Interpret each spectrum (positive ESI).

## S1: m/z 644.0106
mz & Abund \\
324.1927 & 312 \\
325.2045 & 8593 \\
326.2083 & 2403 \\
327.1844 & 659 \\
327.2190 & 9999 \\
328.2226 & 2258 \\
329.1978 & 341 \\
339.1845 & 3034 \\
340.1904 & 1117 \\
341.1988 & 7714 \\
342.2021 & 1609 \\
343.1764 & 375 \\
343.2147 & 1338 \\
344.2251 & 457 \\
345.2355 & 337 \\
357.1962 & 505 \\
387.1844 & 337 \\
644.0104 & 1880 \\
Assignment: Reads as inorganic or metal-containing ion. A better scan would help confirm this. Estimated probability 0.72. Retention 2 s.

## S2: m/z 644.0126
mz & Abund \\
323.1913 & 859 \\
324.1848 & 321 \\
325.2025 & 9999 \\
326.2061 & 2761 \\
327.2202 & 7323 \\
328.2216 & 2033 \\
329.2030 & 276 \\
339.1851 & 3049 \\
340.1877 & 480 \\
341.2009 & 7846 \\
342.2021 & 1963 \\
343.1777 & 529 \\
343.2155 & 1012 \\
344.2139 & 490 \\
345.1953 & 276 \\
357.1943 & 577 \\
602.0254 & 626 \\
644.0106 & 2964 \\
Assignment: Reads as inorganic or metal-containing ion. A better scan would help confirm this. Estimated probability 0.68. Retention 3 s.

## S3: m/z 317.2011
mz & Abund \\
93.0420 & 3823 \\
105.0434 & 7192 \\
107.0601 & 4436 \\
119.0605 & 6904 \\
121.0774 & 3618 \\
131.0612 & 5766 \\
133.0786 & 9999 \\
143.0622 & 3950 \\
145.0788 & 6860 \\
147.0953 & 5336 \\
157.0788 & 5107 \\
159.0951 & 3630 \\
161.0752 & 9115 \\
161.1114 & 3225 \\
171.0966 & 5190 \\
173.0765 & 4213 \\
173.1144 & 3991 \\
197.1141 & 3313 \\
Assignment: Fragments with one fitting formula: 119.0605 C7H7N2+, 107.0601 C6H7N2+. Formula: undetermined. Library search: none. Retention 3 s.

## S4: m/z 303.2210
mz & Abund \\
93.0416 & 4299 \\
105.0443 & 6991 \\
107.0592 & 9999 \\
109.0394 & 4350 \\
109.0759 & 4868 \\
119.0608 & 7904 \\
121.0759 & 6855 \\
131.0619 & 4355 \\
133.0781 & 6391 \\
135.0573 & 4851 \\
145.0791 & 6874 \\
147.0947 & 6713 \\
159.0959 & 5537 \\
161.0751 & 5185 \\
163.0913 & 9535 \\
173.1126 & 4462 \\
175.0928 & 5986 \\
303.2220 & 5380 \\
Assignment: Formula: undetermined. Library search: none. Retention 4 s.

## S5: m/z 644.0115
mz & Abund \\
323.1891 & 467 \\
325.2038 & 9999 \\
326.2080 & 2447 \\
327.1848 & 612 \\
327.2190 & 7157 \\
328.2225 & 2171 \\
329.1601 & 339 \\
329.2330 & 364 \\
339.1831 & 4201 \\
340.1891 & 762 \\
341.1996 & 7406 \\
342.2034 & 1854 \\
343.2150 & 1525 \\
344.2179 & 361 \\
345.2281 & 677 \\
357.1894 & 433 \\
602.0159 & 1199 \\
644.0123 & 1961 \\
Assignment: Reads as inorganic or metal-containing ion. A better scan would help confirm this. Estimated probability 0.78. Retention 5 s.

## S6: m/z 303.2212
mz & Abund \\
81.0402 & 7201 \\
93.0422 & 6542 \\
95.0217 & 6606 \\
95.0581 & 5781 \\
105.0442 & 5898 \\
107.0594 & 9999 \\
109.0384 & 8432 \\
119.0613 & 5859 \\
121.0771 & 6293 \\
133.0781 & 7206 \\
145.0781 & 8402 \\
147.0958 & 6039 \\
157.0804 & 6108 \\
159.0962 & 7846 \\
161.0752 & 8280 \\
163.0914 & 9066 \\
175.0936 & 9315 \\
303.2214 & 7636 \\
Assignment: Formula: undetermined. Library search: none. Retention 6 s.

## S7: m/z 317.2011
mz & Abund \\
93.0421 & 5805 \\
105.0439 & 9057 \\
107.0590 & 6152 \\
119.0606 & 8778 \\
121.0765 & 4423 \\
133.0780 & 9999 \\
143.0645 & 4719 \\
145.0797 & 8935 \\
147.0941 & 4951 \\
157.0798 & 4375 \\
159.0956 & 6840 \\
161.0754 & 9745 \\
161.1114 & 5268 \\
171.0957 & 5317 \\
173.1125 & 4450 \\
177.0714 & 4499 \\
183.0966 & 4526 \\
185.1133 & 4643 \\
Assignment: Fragments with one fitting formula: 119.0606 C7H7N2+. Formula: undetermined. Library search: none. Retention 8 s.

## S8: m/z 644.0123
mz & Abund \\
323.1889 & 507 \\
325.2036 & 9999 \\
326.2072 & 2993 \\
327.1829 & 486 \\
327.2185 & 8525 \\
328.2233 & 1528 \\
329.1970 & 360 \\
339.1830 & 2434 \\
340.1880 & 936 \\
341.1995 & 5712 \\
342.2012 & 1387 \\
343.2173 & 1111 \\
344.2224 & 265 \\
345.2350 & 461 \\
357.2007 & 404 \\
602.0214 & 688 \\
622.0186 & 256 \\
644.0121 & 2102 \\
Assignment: Reads as inorganic or metal-containing ion. A better scan would help confirm this. Estimated probability 0.76. Retention 9 s.

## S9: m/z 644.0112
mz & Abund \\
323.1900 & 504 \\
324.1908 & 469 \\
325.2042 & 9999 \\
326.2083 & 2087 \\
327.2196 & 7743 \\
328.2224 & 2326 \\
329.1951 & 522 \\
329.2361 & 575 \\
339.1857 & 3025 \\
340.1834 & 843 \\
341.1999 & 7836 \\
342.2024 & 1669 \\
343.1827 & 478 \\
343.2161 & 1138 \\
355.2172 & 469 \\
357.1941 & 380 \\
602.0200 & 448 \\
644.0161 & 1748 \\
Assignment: Reads as inorganic or metal-containing ion. A better scan would help confirm this. Estimated probability 0.78. Retention 11 s.

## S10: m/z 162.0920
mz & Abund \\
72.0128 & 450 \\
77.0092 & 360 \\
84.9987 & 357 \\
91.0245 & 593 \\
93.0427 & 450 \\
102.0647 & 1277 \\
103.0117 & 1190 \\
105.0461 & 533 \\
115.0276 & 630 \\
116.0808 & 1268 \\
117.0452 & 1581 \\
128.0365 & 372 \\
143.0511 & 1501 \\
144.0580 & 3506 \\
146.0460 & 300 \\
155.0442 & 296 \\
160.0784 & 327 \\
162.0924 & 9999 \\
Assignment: Fragments with one fitting formula: 117.0452 C7H5N2+. Formula: undetermined. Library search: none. Retention 19 s.

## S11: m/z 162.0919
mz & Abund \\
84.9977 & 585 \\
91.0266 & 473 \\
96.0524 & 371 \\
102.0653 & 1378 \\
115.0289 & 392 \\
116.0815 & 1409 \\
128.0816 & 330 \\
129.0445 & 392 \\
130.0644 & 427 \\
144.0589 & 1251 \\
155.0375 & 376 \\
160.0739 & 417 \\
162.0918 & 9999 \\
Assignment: Losses from the precursor: CH4O to 130.0644. Formula: undetermined. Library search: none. Retention 20 s.

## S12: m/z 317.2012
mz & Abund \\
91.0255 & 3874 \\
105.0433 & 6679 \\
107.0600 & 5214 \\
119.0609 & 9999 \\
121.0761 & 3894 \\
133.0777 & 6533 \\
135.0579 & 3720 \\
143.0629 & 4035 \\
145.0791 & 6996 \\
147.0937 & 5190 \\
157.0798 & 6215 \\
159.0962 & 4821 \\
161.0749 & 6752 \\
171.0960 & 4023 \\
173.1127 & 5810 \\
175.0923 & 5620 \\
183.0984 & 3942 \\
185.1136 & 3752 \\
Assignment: Fragments with one fitting formula: 119.0609 C7H7N2+, 107.0600 C6H7N2+. Formula: undetermined. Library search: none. Retention 22 s.

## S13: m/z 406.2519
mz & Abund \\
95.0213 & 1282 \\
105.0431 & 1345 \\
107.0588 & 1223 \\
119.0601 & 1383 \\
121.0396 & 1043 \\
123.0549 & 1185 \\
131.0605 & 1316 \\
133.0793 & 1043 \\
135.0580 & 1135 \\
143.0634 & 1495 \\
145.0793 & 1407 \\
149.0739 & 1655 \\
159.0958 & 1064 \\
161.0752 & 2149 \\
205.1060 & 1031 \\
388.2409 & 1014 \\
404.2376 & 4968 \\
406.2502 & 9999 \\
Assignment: Losses from the precursor: H2O to 388.2409. Fragments with one fitting formula: 123.0549 C6H7N2O+, 119.0601 C7H7N2+. Formula: undetermined. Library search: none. Retention 23 s.

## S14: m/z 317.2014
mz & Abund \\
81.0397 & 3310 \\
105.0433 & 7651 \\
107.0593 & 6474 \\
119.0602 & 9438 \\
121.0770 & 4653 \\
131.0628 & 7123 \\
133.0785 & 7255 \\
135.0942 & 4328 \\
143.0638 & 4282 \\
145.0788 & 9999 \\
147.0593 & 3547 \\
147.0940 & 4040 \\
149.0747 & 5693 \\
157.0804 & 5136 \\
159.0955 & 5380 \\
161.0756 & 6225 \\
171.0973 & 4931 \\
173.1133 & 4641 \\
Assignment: Fragments with one fitting formula: 119.0602 C7H7N2+. Formula: undetermined. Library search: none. Retention 24 s.

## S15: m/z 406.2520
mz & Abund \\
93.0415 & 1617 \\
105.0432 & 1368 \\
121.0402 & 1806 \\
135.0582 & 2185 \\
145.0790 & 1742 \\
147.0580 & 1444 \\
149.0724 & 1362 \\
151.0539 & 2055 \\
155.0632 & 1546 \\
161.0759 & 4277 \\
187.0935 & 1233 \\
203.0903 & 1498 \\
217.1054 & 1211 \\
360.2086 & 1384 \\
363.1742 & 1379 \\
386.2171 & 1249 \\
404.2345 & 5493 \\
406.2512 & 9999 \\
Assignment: Losses from the precursor: C2H6O to 360.2086. Formula: undetermined. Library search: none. Retention 24 s.

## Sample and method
Sample origin: Sarcophyton glaucum
MS platform: maXis
Study design: Crude extracts of Sarcophyton soft corals collected around Palau were profiled by LC-MS/MS to explore cembranoid diterpene chemistry. Samples cover two species and genetic clades from several reef sites, alongside reference cembranoid standards and blanks.
Method: C18 reverse phase, ESI positive, maXis
Latitude and longitude as deposited: 7.26 N, 134.52 E
Material: soft coral crude extract
Extract: dichloromethane-methanol (1:1)
Strain: S. glaucum clade D
Setting: Short Drop-Off, outer slope
Data set: Sarcophyton coral samples from Palau
Accession: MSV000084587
